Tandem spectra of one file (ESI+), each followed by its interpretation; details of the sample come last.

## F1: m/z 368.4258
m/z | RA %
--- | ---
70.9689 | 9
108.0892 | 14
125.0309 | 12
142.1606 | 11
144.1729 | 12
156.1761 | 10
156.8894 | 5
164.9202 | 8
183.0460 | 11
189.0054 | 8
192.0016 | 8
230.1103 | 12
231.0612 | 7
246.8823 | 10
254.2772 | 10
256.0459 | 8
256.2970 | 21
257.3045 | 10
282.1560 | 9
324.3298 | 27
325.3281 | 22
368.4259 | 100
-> Tentative composition C25H54N+. Eluted at 496 s.

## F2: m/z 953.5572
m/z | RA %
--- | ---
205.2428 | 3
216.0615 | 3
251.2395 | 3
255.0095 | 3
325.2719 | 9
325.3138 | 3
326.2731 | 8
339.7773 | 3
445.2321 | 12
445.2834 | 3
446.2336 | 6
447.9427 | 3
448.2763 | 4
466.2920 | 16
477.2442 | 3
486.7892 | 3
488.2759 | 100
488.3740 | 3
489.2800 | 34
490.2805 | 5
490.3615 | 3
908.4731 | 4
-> Tentatively the lipid LPE 17:1 (C22H44NO7P, [2M+Na]+). Another ion of the same compound would help confirm this. Confidence 0.63. Eluted at 398 s.

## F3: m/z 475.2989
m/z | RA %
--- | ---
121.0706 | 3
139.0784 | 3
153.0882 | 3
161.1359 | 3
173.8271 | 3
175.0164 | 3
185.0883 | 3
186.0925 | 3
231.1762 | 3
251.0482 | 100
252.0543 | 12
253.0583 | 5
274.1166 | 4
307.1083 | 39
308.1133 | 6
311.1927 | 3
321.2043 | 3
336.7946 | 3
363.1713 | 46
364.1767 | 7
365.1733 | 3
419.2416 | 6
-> Peaks explained: 363.1713 C20H28O4P+, 307.1083 C16H20O4P+. Tentative composition C28H44O4P+. Eluted at 504 s.

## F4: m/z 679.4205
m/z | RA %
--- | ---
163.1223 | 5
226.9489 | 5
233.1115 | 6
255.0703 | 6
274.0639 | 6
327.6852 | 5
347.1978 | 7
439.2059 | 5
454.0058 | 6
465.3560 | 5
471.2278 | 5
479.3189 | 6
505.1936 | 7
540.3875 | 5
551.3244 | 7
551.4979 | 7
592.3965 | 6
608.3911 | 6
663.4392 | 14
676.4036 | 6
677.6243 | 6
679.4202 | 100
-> Tentative composition C39H60NaO8+. Another ion of the same compound would help confirm this. Eluted at 511 s.

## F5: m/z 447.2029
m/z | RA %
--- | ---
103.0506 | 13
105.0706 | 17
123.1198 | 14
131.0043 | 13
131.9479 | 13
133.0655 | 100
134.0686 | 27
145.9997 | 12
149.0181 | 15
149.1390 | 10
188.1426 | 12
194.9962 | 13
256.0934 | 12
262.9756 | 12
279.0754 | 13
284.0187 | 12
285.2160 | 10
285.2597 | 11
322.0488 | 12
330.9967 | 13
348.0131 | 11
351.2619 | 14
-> Tentative composition C24H31O8+. A better scan would help confirm this. Much of the strong signal is not assigned to this ion. Eluted at 346 s.

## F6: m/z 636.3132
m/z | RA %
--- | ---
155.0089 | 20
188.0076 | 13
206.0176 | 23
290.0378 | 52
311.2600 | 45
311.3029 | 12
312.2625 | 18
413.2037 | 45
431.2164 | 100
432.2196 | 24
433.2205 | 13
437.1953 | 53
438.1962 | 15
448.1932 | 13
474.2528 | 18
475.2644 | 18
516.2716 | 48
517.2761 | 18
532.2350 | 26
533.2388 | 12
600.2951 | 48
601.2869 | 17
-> Candidate ion formulas, none certain: C29H51NO12P+, score 0.77; C34H47NNaO9+, score 0.11. The first would be C29H50NO12P as [M+H]+. Assuming C29H51NO12P+: fragment formulas: 437.1953 C19H34O9P+, 431.2164 C21H36O7P+. Eluted at 369 s.

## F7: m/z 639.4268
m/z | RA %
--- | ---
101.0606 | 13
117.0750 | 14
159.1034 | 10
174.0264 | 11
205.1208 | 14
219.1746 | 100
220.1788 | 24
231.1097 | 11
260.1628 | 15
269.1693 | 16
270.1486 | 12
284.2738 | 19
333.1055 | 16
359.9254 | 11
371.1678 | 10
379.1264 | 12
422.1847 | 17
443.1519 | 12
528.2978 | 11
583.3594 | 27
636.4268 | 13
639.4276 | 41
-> Mass differences fit C4H8 to 583.3594. Tentative composition C39H59O7+. Another ion of the same compound would help confirm this. Eluted at 514 s.

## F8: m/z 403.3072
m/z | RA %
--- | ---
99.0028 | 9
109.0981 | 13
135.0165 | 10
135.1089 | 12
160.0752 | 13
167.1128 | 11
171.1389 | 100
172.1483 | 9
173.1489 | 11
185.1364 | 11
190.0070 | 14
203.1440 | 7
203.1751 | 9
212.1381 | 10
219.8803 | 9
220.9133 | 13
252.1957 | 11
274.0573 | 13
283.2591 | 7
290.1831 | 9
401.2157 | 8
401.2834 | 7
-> Tentative composition C22H43O6+. A better scan would help confirm this. Much of the strong signal is not assigned to this ion. Eluted at 518 s.

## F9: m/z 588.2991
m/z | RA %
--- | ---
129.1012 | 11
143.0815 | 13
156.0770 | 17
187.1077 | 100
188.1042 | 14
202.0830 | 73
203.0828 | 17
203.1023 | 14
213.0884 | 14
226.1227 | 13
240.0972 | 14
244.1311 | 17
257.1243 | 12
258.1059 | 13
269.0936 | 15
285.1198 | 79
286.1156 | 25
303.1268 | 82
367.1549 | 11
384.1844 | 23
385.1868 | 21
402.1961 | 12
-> Ion C24H42N7O10+, likely [M+H]+ of C24H41N7O10; structure open. A better scan would help confirm this. Confidence 0.88. Eluted at 157 s.

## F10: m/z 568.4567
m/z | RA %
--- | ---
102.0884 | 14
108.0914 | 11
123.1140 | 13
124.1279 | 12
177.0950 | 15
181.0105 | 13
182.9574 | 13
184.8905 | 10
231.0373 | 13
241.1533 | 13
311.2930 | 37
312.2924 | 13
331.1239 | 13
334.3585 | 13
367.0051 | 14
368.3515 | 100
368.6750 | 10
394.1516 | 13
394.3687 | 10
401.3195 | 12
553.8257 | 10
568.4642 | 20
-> Tentative composition C33H62NO6+. A better scan would help confirm this. Eluted at 513 s.

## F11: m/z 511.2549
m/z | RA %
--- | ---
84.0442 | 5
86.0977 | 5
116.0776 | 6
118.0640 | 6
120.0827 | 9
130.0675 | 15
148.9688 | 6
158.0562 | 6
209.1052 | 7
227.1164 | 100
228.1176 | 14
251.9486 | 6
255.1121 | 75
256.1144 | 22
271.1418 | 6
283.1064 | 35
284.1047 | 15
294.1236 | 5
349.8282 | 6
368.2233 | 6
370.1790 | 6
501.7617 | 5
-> Ion C27H35N4O6+, likely [M+H]+ of C27H34N4O6; structure open. A better scan would help confirm this. Confidence 0.90. Eluted at 281 s.

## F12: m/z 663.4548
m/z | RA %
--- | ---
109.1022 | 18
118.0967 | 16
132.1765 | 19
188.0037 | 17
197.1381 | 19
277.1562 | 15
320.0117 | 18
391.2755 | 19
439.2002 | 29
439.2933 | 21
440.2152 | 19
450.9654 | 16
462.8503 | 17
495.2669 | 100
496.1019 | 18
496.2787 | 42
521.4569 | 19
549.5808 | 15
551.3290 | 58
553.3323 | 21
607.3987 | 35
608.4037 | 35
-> [M+H]+ of C42H63O4P; best candidate, uncertain: Tris(2,4-di-tert-butylphenyl)phosphate, CC(C)(C)c1ccc(OP(=O)(Oc2ccc(C(C)(C)C)cc2C(C)(C)C)Oc2ccc(C(C)(C)C)cc2C(C)(C)C)c(C(C)(C)C)c1. Eluted at 521 s.

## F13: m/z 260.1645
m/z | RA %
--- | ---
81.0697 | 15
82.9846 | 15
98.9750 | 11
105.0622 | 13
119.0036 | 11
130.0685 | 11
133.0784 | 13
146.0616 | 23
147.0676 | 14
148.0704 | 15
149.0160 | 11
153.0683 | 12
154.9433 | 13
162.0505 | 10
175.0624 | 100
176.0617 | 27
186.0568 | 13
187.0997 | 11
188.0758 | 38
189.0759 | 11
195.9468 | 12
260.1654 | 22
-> Ion C16H22NO2+, likely [M+H]+ of C16H21NO2; structure open. Much of the strong signal is not assigned to this ion. Eluted at 396 s.

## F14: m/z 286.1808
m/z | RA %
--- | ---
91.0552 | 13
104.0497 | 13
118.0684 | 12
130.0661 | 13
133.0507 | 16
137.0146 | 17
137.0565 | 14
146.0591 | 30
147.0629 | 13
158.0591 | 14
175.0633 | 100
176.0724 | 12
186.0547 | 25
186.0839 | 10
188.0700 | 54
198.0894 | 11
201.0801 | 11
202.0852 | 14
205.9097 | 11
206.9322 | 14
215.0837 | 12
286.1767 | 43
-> Ion C18H24NO2+, likely [M+H]+ of C18H23NO2; structure open. Confidence 0.88. Eluted at 473 s.
Candidates for C18H23NO2 [M+H]+, with the chance of each: 1-hydroxy-2-(non-1-en-1-yl)quinolin-4-one, CCCCCCCC=Cc1cc(=O)c2ccccc2n1O 0.30; 1-hydroxy-2-[(E)-non-2-enyl]quinolin-4-one, CCCCCCC=CCc1cc(=O)c2ccccc2n1O 0.04; not listed 0.66

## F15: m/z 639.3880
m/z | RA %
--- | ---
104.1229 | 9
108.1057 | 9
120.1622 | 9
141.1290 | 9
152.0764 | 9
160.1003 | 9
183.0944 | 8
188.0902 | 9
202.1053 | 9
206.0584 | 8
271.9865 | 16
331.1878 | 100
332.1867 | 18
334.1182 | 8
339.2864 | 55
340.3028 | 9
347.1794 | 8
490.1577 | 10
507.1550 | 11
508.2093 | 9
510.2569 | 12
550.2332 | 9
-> Tentative composition C36H56NaO8+. A better scan would help confirm this. Confidence 0.83. Eluted at 402 s.

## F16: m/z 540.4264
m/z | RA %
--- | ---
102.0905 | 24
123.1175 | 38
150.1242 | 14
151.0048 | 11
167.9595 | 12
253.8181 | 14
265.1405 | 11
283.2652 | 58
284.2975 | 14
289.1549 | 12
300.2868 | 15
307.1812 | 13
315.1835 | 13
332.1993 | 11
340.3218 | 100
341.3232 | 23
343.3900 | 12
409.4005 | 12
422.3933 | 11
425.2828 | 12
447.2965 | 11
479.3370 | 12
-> Tentative composition C31H58NO6+. Eluted at 469 s.

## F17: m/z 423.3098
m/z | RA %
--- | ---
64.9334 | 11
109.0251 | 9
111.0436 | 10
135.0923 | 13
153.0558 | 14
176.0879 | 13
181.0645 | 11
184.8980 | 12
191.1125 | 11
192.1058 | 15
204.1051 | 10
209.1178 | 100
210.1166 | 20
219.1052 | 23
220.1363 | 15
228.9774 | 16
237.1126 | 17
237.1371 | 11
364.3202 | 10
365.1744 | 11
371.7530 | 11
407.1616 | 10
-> Tentative composition C25H43O5+. Much of the strong signal is not assigned to this ion. Eluted at 540 s.

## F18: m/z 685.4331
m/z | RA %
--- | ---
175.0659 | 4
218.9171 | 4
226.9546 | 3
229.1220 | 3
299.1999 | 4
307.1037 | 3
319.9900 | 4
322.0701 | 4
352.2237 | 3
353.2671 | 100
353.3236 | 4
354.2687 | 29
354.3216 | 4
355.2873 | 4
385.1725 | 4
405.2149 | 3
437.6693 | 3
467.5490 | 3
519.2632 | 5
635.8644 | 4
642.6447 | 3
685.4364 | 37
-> Tentative composition C42H63NaO4P+. Another ion of the same compound would help confirm this. Eluted at 507 s.

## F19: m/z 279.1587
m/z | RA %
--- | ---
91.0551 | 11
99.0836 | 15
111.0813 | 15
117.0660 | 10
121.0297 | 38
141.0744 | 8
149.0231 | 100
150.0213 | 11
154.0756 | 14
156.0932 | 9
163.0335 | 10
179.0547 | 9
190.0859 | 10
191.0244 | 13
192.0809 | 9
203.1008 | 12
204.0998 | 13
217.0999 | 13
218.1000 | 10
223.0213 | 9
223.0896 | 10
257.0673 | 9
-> Ion C16H23O4+, likely [M+H]+ of C16H22O4; structure open. Eluted at 442 s.

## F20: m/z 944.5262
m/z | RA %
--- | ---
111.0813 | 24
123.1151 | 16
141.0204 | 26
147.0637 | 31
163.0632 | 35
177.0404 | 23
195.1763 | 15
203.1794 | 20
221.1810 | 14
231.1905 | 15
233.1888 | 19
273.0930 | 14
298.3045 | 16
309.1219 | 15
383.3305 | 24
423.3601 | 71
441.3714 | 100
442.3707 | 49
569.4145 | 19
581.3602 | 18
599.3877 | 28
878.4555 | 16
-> Main product ions: 441.3714 C30H49O2+, 423.3601 C30H47O+. Tentative composition C47H78NO18+. Confidence 0.57. Eluted at 332 s.

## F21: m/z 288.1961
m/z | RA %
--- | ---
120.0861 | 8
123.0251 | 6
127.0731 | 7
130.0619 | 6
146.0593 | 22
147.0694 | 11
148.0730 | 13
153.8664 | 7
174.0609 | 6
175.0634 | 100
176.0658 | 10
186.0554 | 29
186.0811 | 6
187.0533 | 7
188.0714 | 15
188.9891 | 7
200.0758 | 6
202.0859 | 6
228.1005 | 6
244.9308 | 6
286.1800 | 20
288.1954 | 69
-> Ion formula C18H26NO2+; adduct and structure open. A better scan would help confirm this. Confidence 0.94. Eluted at 551 s.

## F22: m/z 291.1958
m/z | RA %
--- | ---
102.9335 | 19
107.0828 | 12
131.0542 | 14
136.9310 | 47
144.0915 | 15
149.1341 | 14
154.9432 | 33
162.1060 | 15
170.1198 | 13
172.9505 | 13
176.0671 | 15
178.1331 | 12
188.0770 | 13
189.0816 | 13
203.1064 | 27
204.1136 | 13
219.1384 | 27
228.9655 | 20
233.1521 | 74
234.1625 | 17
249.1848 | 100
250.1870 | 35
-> Mass differences fit C2H2O to 249.1848. Fragments: 249.1848 C16H25O2+, 233.1521 C15H21O2+, 219.1384 C14H19O2+, 203.1064 C13H15O2+. Tentative composition C18H27O3+. Much of the strong signal is not assigned to this ion. Eluted at 405 s.

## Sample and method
Study organism: Homo sapiens
Instrument: maXis
Preparation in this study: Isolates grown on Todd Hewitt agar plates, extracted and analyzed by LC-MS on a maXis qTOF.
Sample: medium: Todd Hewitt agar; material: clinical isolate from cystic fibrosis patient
Project: CF Strains Todd Hewitt Agar
Accession: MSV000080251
